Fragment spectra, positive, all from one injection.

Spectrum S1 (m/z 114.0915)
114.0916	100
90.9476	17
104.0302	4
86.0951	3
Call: The ion is C6H12NO+. RT 46 s.

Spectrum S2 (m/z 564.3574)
133.0856	100	C6H13O3+
547.3350	65	C24H51O13+ (loss of NH3)
89.0611	61
177.1116	36	C8H17O4+
564.3588	30	precursor
221.1407	23	C13H19NO2+•
548.3311	17
481.2757	10
256.0721	9
134.0864	9
246.0436	8
513.6791	8
423.4326	7
459.2887	7
251.0832	7
113.0581	7
475.0357	7
117.0929	6
221.0991	6
219.1309	6
397.2444	6
265.1577	6	C19H21O+
422.0208	6
445.0141	6
87.0466	6
320.0135	6
90.0631	5
251.1429	5	C18H19O+
107.0714	5
135.1002	5
141.0216	5
161.1319	5	C12H17+
520.9521	5
234.1135	5	C13H16NO3+
237.0210	5
103.0424	4
Call: The ion is C24H54NO13+. This scan alone may not settle the call. Estimated probability 0.90. RT 50 s.

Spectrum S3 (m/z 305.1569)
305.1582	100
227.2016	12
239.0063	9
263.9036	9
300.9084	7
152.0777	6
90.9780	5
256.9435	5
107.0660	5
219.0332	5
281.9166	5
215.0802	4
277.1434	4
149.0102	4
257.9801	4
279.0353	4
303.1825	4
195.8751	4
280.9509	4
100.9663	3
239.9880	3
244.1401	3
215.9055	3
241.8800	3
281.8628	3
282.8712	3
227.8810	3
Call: Best ion formula, uncertain: C12H26NaO7+. Another ion of the same compound would help confirm this. RT 71 s.

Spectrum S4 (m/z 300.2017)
283.1750	100	C12H27O7+ (loss of NH3)
89.0595	80	C4H9O2+
133.0857	61	C6H13O3+
177.1101	26
239.1466	22
195.1228	19	C8H19O5+
284.1788	14
103.0388	10	C4H7O3+
90.0665	8
229.0293	7
181.0363	6
265.1693	6
298.1267	6
285.1802	5
131.0778	5
165.0708	5
283.2883	4
96.0828	4
91.0680	4
84.0884	4
97.0645	4
231.0869	4
102.0905	4
104.0426	4
107.0706	4
154.9036	4
176.0950	4
221.1405	4
167.1323	4
237.0079	4
277.0164	4
105.0414	3
134.0882	3
182.9986	3
200.9730	3
216.0178	3
Call: Tentatively Hexaethylene glycol, OCCOCCOCCOCCOCCOCCO (C12H26O7, [M+NH4]+). This scan alone may not settle the call. Estimated probability 0.54. RT 136 s.
Candidates for C12H26O7 [M+NH4]+, with the chance of each: Hexaethylene glycol, OCCOCCOCCOCCOCCOCCO 54%; other 46%

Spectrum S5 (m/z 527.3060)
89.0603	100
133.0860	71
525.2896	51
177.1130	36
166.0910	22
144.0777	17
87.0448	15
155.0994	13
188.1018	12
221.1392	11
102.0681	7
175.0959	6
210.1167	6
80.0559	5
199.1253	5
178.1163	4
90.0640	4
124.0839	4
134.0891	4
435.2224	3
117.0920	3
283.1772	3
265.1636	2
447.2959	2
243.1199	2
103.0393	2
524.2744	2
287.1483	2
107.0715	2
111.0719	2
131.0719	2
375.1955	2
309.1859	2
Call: Fragments with one fitting formula: 133.0860 C6H13O3+, 89.0603 C4H9O2+, 87.0448 C4H7O2+. Commonly read as 133.0860 (polyethylene glycol unit), 89.0603 (polyethylene glycol unit), though other structures fit. RT 168 s.

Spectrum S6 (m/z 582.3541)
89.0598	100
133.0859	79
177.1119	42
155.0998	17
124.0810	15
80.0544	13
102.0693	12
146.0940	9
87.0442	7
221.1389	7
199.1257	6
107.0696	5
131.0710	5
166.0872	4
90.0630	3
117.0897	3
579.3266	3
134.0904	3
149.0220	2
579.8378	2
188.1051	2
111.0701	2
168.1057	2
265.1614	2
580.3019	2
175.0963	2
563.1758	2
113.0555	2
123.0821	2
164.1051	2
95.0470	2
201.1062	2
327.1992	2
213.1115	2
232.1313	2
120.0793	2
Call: Fragments with one fitting formula: 133.0859 C6H13O3+, 89.0598 C4H9O2+, 87.0442 C4H7O2+. Commonly read as 133.0859 (polyethylene glycol unit), 89.0598 (polyethylene glycol unit), though other structures fit. RT 171 s.

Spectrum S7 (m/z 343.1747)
163.1124	100	C11H15O+
223.1322	98	C13H19O3+
283.1553	96	C15H23O5+ (loss of C2H4O2)
145.1021	66	C11H13+
105.0704	47	C8H9+
224.1327	46
135.1164	34	C10H15+
181.1224	30	C11H17O2+
99.0443	27	C5H7O2+
121.1008	26	C9H13+
343.1716	24	precursor
341.1589	23
93.0686	22
97.1002	22	C7H13+
79.0555	22
241.1419	21
115.0521	20
196.0701	19
284.1631	16	C15H24O5+•
123.1145	16
341.1937	16
87.0440	14	C4H7O2+
327.2287	14
121.0760	14
133.0949	13
273.1294	13
116.0614	13	C9H8+•
95.0861	12	C7H11+
109.0651	12	C7H9O+
253.1636	11
283.1909	11
332.6987	11
193.1227	11	C12H17O2+
97.0595	11
147.0783	11
341.1188	11
Call: Best ion formula, uncertain: C17H27O7+. Estimated probability 0.83. RT 183 s.

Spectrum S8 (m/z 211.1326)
151.1111	100	C10H15O+ (loss of C2H4O2)
109.0984	52
93.0697	48	C7H9+
95.0487	29	C6H7O+
107.0852	29	C8H11+
133.1012	29	C10H13+ (loss of C2H6O3)
79.0517	27
161.0669	21
83.0502	20
211.1319	20	precursor
152.1183	19
163.0272	17
164.1023	15
184.1415	14
123.1192	13
105.0678	11
81.0712	10
96.0772	10
161.0312	10
166.0760	10
135.1197	9
195.1219	9
157.1104	8
105.0323	7
110.0593	6
Call: The ion is C12H19O3+. This scan alone may not settle the call. Estimated probability 0.98. RT 186 s.
Candidates for C12H18O3 [M+H]+, with the chance of each: Jasmonic acid, CCC=CCC1C(=O)CCC1CC(=O)O 19%; CC1CC2=C(C1)C(CC(=O)O)OC(C)C2 3%; other 78%

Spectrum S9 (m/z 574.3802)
143.1065	100	C8H15O2+ from *CCOC(=O)CCCCC
133.0871	10
557.3515	10	C26H53O12+ (loss of NH3)
89.0603	9	C4H9O2+ from *CCOCCO
144.1101	7
574.3802	6	precursor
177.1105	5
275.1864	3
187.1346	2
221.1418	2
134.0871	2
571.2420	2
145.1101	1
265.1621	1
558.3538	1
166.0876	1
107.0852	1
117.0914	1
Call: [M+NH4]+ of C26H52O12, probably CCCCCC(=O)OCCOCCOCCOCCOCCOCCOCCOCCOCCOCCO. Likely class: Fatty Acyls. Estimated probability 0.71. RT 191 s.
Candidates for C26H52O12 [M+NH4]+, with the chance of each: CCCCCC(=O)OCCOCCOCCOCCOCCOCCOCCOCCOCCOCCO 71%; CCC(C)(C)C(=O)OCCOCCOCCOCCOCCOCCOCCOCCOCCOCCO 4%; other 25%

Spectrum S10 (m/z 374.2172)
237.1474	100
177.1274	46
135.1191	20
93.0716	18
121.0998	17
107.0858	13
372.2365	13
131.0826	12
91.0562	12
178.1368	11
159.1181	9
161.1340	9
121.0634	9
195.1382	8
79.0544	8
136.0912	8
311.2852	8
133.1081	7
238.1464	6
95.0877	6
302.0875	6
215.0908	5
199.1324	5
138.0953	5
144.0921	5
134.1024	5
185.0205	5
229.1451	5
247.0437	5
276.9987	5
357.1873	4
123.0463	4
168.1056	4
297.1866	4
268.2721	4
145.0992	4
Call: Best ion formula, uncertain: C18H32NO7+. RT 201 s.

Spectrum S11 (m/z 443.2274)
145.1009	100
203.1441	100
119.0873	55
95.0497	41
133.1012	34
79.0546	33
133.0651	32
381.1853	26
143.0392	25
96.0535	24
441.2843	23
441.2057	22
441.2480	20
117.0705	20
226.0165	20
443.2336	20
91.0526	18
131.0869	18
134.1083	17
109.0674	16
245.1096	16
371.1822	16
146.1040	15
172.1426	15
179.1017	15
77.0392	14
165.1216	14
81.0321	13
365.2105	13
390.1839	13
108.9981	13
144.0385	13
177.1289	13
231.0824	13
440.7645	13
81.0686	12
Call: Best ion formula, uncertain: C22H35O9+. RT 210 s.

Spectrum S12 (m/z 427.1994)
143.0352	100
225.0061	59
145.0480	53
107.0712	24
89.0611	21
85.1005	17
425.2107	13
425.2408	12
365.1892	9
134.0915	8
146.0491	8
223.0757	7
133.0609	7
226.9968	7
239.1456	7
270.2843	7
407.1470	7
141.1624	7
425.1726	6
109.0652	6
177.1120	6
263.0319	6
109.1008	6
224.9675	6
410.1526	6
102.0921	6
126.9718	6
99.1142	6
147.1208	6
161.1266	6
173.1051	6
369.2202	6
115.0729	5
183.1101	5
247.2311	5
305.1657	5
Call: Fragments with one fitting formula: 109.1008 C8H13+, 109.0652 C7H9O+, 85.1005 C6H13+. RT 211 s.

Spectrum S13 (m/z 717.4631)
171.1377	100	C10H19O2+ from *CCOC(=O)CCCCCCC
133.0861	12	C6H13O3+ from *CCOCCOCCO
89.0600	11	C4H9O2+ from *CCOCCO
172.1417	9
177.1123	5	C8H17O4+ from *CCOCCOCCOCCO
215.1619	3
87.0429	2
717.4578	1
127.1148	1
303.2127	1
221.1286	1
173.1452	1
Call: [M+H]+ of C34H68O15, probably CCCCCCCC(=O)OCCOCCOCCOCCOCCOCCOCCOCCOCCOCCOCCOCCOCCO. Likely class: Fatty Acyls. Estimated probability 0.75. RT 224 s.
Candidates for C34H68O15 [M+H]+, with the chance of each: CCCCCCCC(=O)OCCOCCOCCOCCOCCOCCOCCOCCOCCOCCOCCOCCOCCO 75%; other 25%

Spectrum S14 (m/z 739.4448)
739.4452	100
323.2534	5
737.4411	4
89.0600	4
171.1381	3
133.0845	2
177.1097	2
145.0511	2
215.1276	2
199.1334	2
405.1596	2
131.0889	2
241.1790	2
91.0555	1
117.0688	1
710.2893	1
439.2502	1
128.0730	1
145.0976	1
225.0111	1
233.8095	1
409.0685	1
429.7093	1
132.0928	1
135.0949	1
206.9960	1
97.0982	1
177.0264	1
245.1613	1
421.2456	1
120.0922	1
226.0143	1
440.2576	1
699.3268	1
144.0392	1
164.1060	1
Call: Best ion formula, uncertain: C34H68NaO15+. Another ion of the same compound would help confirm this. RT 224 s.

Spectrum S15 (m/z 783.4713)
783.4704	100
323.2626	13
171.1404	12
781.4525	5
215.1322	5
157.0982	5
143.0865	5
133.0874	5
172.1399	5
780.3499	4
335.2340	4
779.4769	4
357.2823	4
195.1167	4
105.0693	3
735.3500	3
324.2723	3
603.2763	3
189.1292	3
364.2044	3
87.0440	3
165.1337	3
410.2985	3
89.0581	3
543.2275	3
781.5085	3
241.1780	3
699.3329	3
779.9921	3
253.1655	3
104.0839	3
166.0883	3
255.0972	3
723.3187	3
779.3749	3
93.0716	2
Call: The ion is C36H72NaO16+. Another ion of the same compound would help confirm this. RT 225 s.

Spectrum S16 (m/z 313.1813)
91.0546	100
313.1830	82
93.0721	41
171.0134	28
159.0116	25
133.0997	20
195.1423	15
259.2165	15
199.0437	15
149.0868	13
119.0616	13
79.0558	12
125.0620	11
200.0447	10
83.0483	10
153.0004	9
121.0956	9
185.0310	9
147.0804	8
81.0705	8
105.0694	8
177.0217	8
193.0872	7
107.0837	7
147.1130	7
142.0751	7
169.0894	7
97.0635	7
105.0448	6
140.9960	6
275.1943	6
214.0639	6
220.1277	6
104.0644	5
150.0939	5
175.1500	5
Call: Fragments with one fitting formula: 147.1130 C6H15N2O2+, 105.0694 C8H9+, 105.0448 C6H5N2+, 91.0546 C7H7+, 81.0705 C6H9+. Commonly read as 91.0546 (benzyl or tropylium), though other structures fit. RT 226 s.

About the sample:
Species: Homo sapiens
MS platform: maXis
Study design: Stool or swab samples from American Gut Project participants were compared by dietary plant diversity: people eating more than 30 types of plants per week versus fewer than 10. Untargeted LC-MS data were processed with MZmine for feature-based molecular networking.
Method: maXis QTOF LC-MS
Project: American Gut Project - Subset of High vs Low Plant Eaters - MZmine Processing for FBMN
